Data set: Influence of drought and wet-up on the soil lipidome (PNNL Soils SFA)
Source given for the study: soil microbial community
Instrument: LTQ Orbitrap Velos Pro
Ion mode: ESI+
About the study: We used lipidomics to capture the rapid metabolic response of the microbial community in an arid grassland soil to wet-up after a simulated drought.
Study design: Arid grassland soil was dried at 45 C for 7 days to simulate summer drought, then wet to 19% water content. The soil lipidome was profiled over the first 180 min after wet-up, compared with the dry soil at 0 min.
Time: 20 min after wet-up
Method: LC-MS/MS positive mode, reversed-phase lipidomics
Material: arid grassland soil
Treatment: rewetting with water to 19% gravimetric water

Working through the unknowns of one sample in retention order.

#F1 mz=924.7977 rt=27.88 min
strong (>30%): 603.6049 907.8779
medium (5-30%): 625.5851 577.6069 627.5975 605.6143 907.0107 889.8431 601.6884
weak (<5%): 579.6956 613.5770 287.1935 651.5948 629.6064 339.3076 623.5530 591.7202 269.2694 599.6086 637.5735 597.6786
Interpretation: Ion formula probably C59H106NO6+.

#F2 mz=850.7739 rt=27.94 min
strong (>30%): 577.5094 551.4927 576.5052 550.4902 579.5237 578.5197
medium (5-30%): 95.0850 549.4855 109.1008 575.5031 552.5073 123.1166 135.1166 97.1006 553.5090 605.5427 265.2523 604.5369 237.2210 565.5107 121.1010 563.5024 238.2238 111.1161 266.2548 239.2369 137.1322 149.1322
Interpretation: Ion formula C53H102NO6+; adduct and structure open. What was isolated is the M+2 isotope of that ion.

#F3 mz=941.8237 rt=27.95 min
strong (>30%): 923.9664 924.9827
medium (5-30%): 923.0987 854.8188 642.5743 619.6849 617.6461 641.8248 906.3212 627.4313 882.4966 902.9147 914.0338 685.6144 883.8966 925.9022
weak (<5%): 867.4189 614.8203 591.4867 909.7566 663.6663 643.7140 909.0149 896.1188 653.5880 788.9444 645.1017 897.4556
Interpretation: Ion formula probably C59H109N2O6+. Another ion of the same compound would help confirm this.

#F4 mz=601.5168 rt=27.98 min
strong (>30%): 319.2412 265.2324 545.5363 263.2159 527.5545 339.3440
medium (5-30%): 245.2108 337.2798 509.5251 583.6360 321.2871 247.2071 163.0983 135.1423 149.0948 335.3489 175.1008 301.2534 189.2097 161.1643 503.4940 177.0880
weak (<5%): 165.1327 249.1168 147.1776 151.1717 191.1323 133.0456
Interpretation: Ion formula probably C39H69O4+.

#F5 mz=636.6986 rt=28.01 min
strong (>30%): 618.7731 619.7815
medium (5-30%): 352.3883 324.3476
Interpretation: Likely inorganic or metal-containing ion. This scan alone may not settle the call.

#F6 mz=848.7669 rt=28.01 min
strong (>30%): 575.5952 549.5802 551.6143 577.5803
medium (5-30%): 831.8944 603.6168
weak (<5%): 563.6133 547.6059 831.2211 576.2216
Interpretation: Ion formula probably C53H102NO6+. This scan alone may not settle the call.

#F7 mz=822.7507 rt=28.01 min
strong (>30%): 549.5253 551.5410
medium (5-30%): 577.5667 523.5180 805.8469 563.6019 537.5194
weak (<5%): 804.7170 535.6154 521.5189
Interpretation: Ion formula C51H100NO6+; adduct and structure open. This scan alone may not settle the call.

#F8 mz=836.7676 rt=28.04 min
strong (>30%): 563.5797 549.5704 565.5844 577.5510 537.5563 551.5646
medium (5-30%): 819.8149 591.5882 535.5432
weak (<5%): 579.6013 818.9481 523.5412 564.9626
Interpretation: Ion formula probably C52H102NO6+.
